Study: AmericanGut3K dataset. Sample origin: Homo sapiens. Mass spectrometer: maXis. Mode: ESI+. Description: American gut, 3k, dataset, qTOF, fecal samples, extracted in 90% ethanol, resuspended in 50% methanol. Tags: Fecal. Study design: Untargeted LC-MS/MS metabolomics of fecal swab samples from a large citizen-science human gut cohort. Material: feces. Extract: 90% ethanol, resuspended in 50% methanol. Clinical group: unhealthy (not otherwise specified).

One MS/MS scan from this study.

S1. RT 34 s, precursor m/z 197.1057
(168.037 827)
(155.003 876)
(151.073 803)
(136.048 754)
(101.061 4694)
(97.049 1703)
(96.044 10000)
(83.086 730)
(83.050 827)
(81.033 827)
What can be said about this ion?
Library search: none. Formula: undetermined.
